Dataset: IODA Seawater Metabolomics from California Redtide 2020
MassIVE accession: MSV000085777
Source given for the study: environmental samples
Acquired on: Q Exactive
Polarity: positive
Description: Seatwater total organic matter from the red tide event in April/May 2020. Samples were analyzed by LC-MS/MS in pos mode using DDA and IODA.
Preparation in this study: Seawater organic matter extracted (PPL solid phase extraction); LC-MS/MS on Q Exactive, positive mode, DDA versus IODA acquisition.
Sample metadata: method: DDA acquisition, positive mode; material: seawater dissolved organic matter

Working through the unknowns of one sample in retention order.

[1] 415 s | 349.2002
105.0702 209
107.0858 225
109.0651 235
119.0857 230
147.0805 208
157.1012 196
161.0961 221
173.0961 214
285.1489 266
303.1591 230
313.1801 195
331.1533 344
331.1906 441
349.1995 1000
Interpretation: Neutral losses: H2O to 331.1906, 2 H2O to 313.1801, C2H6O to 303.1591. Fragments: 331.1906 C20H27O4+, 285.1489 C18H21O3+. C20H29O5+; most likely C20H28O5 as [M+H]+. No structure assigned. Confidence 0.84.

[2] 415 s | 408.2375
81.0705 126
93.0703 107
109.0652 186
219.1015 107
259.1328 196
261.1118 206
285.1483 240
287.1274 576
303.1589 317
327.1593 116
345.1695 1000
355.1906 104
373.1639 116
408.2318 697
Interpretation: Low-mass fragments fit 109.0652 C7H9O+, 93.0703 C7H9+, 81.0705 C6H9+. Ranked ion formulas (unconfirmed): C22H34NO6+ (77% of fragment height). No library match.

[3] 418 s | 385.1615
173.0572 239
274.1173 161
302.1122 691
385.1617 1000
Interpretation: Best ion formula, uncertain: C20H26NaO6+. Confidence 0.73.

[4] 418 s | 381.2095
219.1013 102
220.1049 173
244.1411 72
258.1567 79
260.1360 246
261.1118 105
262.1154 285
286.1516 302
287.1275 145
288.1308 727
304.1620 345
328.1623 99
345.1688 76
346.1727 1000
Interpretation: Neutral losses: H2O + NH3 to 346.1727. Best ion formula, uncertain: C20H30NO6+. The selected precursor is its M+1 isotope peak.

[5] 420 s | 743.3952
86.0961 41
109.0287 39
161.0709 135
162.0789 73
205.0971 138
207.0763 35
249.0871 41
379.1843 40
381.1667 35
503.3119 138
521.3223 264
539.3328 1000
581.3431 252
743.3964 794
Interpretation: Neutral losses: C6H10O5 to 581.3431. Ranked ion formulas (unconfirmed): C36H59N2O14+ (97% of fragment height). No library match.

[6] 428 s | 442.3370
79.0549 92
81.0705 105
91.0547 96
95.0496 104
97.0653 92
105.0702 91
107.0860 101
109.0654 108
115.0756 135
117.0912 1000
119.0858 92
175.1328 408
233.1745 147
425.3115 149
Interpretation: Neutral losses: NH3 to 425.3115. Assigned ions: 175.1328 C9H19O3+, 117.0912 C6H13O2+. [M+NH4]+ of C21H44O8; probably PPG (7), CC(O)COC(C)COC(C)COC(C)COC(C)COC(C)COC(C)CO or a near isomer. Likely class: Organooxygen compounds. Confidence 0.75.
Ranked candidates for C21H44O8 [M+NH4]+: PPG (7), CC(O)COC(C)COC(C)COC(C)COC(C)COC(C)COC(C)CO 24%; CC(O)COCC(C)OCC(C)OCC(C)OCC(C)OCC(C)OCC(C)O 3%; OCCCOCCCOCCCOCCCOCCCOCCCOCCCO 3%; other 70%

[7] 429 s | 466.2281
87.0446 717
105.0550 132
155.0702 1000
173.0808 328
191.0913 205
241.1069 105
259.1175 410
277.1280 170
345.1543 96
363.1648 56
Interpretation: Fragment formulas: 259.1175 C12H19O6+, 155.0702 C8H11O3+, 87.0446 C4H7O2+. [M+NH4]+ of C20H32O11, probably CC(O)CC(=O)OC(C)CC(=O)OC(C)CC(=O)OC(C)CC(=O)OC(C)CC(=O)O. Likely class: Carboxylic acids and derivatives. Confidence 0.74.
Ranked candidates for C20H32O11 [M+NH4]+: CC(O)CC(=O)OC(C)CC(=O)OC(C)CC(=O)OC(C)CC(=O)OC(C)CC(=O)O 74%; other 26%

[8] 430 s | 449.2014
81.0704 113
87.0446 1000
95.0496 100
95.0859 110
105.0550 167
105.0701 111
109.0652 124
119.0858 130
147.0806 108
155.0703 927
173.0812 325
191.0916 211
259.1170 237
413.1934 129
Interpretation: Main product ions: 259.1170 C12H19O6+, 173.0812 C8H13O4+, 155.0703 C8H11O3+, 87.0446 C4H7O2+. [M+H]+ of C20H32O11; a weak lead is CC(O)CC(=O)OC(C)CC(=O)OC(C)CC(=O)OC(C)CC(=O)OC(C)CC(=O)O or something close to it. Confidence 0.51.
Ranked candidates for C20H32O11 [M+H]+: CC(O)CC(=O)OC(C)CC(=O)OC(C)CC(=O)OC(C)CC(=O)OC(C)CC(=O)O 31%; other 69%

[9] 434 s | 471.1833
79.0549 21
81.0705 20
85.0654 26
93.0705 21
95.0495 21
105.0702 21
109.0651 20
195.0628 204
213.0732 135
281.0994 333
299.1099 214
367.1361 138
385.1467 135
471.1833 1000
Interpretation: Fragments: 299.1099 C12H20NaO7+, 281.0994 C12H18NaO6+, 195.0628 C8H12NaO4+. [M+Na]+ of C20H32O11, probably CC(O)CC(=O)OC(C)CC(=O)OC(C)CC(=O)OC(C)CC(=O)OC(C)CC(=O)O. Likely class: Carboxylic acids and derivatives. Confidence 0.75.
Ranked candidates for C20H32O11 [M+Na]+: CC(O)CC(=O)OC(C)CC(=O)OC(C)CC(=O)OC(C)CC(=O)OC(C)CC(=O)O 75%; other 25%

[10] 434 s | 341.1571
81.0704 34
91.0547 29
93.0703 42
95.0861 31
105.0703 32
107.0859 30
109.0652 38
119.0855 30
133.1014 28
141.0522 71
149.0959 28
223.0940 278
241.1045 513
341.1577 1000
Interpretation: Best ion formula, uncertain: C15H26NaO7+. The call may need more than this one scan. Confidence 0.59.

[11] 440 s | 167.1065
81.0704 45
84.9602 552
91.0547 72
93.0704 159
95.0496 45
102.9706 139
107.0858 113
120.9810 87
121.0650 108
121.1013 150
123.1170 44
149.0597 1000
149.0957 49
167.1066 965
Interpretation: Neutral losses: CH2O2 to 121.1013, C2H6O to 121.0650, C2H4O2 to 107.0858. Fragment formulas: 121.1013 C9H13+, 121.0650 C8H9O+, 107.0858 C8H11+, 93.0704 C7H9+. C10H15O2+; most likely C10H14O2 as [M+H]+. No structure assigned. Much of the strong signal is not assigned to this ion.

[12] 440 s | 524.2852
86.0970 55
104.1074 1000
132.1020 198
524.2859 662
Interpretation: Low-mass fragments fit 132.1020 C6H14NO2+, 104.1074 C5H14NO+, 86.0970 C5H12N+. Ranked ion formulas (unconfirmed): C27H42NO9+ (97% of fragment height). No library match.

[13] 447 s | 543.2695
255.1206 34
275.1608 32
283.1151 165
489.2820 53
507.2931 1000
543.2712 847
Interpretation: Neutral losses: HCl to 507.2931. Main product ions: 507.2931 C26H44NaO8+, 283.1151 C12H20NaO6+. Best ion formula, uncertain: C26H45ClNaO8+. Confidence 0.68.

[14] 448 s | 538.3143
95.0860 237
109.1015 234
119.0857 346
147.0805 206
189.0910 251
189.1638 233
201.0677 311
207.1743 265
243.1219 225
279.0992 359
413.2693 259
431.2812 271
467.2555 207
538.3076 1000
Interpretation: Low-mass fragments fit 119.0857 C9H11+, 109.1015 C8H13+, 95.0860 C7H11+. Ranked ion formulas (unconfirmed): C25H49NO9P+ (95% of fragment height). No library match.

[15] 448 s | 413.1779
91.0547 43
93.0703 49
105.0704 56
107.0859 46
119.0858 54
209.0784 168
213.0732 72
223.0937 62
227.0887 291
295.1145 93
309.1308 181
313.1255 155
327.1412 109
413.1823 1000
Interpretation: Low-mass fragments fit 119.0858 C9H11+, 107.0859 C8H11+, 105.0704 C8H9+, 93.0703 C7H9+, 91.0547 C7H7+. Ranked ion formulas (unconfirmed): C18H30NaO9+ (96% of fragment height). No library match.

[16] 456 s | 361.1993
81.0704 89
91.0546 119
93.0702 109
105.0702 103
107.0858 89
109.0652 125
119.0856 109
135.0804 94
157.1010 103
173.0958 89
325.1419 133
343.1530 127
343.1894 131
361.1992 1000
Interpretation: Neutral losses: H2O to 343.1894. Composition C21H29O5+; not identified further. A better scan would help confirm this. Confidence 0.92.

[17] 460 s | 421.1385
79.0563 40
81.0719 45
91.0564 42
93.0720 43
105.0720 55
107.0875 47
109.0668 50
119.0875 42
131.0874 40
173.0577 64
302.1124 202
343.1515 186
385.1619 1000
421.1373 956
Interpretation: Neutral losses: HCl to 385.1619. C20H27ClNaO6+; most likely C20H27ClO6 as [M+Na]+. No structure assigned. A better scan would help confirm this. Confidence 0.80.

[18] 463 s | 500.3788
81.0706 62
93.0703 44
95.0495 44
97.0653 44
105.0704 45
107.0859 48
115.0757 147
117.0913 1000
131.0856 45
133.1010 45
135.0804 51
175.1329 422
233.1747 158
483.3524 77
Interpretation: Main product ions: 483.3524 C24H51O9+, 233.1747 C12H25O4+, 175.1329 C9H19O3+, 117.0913 C6H13O2+, 115.0757 C6H11O2+, 81.0706 C6H9+. [M+NH4]+ of C24H50O9, probably PPG (8), CC(O)COC(C)COC(C)COC(C)COC(C)COC(C)COC(C)COC(C)CO. Confidence 0.73.
Ranked candidates for C24H50O9 [M+NH4]+: PPG (8), CC(O)COC(C)COC(C)COC(C)COC(C)COC(C)COC(C)COC(C)CO 73%; OCCCOCCCOCCCOCCCOCCCOCCCOCCCOCCCO 5%; CC(O)COC(C)COC(C)COC(C)COCC(C)OCC(C)OCC(C)OCC(C)O 4%; other 18%

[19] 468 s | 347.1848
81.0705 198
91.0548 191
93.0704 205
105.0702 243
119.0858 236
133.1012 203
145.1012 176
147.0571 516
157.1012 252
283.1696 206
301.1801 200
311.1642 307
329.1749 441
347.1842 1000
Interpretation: Neutral losses: H2O to 329.1749, 2 H2O to 311.1642, CH2O2 to 301.1801, CH2O2 + H2O to 283.1696. Assigned ions: 329.1749 C20H25O4+, 311.1642 C20H23O3+. Composition C20H27O5+; not identified further. Confidence 1.00.

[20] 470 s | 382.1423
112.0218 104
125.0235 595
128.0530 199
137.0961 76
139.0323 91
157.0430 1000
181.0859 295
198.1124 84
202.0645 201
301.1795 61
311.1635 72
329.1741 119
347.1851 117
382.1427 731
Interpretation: Fragments: 181.0859 C10H13O3+, 157.0430 C6H9N2OS+, 125.0235 C6H5O3+. [M+H]+ of C17H23N3O5S; a weak lead is CCCC(NC(=O)C1(C)CSC(C(C)=NO)=N1)c1cc(OC)cc(=O)o1 or something close to it. Confidence 0.52.
Ranked candidates for C17H23N3O5S [M+H]+: CCCC(NC(=O)C1(C)CSC(C(C)=NO)=N1)c1cc(OC)cc(=O)o1 37%; CCCC(NC(=O)C1CSC(C(C)=NOC)=N1)c1cc(OC)cc(=O)o1 3%; other 60%

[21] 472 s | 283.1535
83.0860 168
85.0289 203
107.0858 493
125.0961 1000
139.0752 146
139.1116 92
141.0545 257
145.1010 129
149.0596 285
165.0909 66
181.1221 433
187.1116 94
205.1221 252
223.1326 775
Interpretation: Neutral losses: C2H4O2 to 223.1326. Peaks explained: 223.1326 C13H19O3+, 125.0961 C8H13O+. C15H23O5+; most likely C15H22O5 as [M+H]+. No structure assigned. Confidence 0.89.

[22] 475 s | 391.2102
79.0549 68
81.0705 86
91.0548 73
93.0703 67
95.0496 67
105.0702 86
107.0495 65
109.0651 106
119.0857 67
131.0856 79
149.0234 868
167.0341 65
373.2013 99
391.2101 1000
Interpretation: Neutral losses: H2O to 373.2013. Composition C22H31O6+; not identified further. A better scan would help confirm this. Confidence 0.95.

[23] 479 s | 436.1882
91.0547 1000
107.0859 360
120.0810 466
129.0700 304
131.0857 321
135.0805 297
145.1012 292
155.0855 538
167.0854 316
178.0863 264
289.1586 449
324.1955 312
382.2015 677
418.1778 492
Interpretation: Neutral losses: H2O to 418.1778. Low-mass fragments fit 155.0855 C12H11+, 145.1012 C11H13+, 135.0805 C9H11O+, 131.0857 C10H11+, 129.0700 C10H9+, 120.0810 C8H10N+, 107.0859 C8H11+, 91.0547 C7H7+. Formula: undetermined. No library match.

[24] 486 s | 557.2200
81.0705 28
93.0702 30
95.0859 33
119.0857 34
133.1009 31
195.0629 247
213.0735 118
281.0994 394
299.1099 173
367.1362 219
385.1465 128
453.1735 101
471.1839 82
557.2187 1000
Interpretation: Fragments: 367.1362 C16H24NaO8+, 281.0994 C12H18NaO6+, 195.0629 C8H12NaO4+. [M+Na]+ of C24H38O13, probably CC(O)CC(=O)OC(C)CC(=O)OC(C)CC(=O)OC(C)CC(=O)OC(C)CC(=O)OC(C)CC(=O)O. Likely class: Carboxylic acids and derivatives. Confidence 0.76.
Ranked candidates for C24H38O13 [M+Na]+: CC(O)CC(=O)OC(C)CC(=O)OC(C)CC(=O)OC(C)CC(=O)OC(C)CC(=O)OC(C)CC(=O)O 76%; other 24%

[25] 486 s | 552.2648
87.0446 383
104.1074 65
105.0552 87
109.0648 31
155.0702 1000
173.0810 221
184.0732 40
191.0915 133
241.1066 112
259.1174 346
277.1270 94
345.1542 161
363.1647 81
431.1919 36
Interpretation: Fragments: 259.1174 C12H19O6+, 155.0702 C8H11O3+, 87.0446 C4H7O2+. [M+NH4]+ of C24H38O13, probably CC(O)CC(=O)OC(C)CC(=O)OC(C)CC(=O)OC(C)CC(=O)OC(C)CC(=O)OC(C)CC(=O)O. Likely class: Carboxylic acids and derivatives. Confidence 0.75.
Ranked candidates for C24H38O13 [M+NH4]+: CC(O)CC(=O)OC(C)CC(=O)OC(C)CC(=O)OC(C)CC(=O)OC(C)CC(=O)OC(C)CC(=O)O 75%; other 25%

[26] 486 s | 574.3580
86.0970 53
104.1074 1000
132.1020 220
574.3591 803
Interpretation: Low-mass fragments fit 132.1020 C6H14NO2+, 104.1074 C5H14NO+, 86.0970 C5H12N+. Formula: undetermined. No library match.

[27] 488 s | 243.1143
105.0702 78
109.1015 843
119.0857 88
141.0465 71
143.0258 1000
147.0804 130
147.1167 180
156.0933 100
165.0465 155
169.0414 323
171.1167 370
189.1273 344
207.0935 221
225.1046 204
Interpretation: Neutral losses: H2O to 225.1046, 2 H2O to 207.0935. Fragments: 171.1167 C13H15+, 143.0258 C7H8ClO+, 109.1015 C8H13+. C13H20ClO2+; most likely C13H19ClO2 as [M+H]+. No structure assigned. Confidence 0.87.

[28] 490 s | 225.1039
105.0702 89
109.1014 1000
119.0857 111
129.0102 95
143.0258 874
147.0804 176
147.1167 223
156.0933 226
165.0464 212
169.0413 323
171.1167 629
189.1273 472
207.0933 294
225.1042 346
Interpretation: Neutral losses: H2O to 207.0933, HCl to 189.1273, C4H8 to 169.0413. Main product ions: 207.0933 C13H16Cl+, 189.1273 C13H17O+, 171.1167 C13H15+, 169.0413 C9H10ClO+, 143.0258 C7H8ClO+, 109.1014 C8H13+. C13H18ClO+; most likely C13H17ClO as [M+H]+. No structure assigned. Confidence 0.79.

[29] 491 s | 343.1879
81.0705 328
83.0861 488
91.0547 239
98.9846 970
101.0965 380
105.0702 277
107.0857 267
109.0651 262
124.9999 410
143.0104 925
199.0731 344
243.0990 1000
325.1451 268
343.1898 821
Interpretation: Low-mass fragments fit 109.0651 C7H9O+, 107.0857 C8H11+, 105.0702 C8H9+, 101.0965 C6H13O+, 91.0547 C7H7+, 83.0861 C6H11+, 81.0705 C6H9+. Ranked ion formulas (unconfirmed): C14H32O7P+ (96% of fragment height); C19H28NaO4+ (96% of fragment height). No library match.
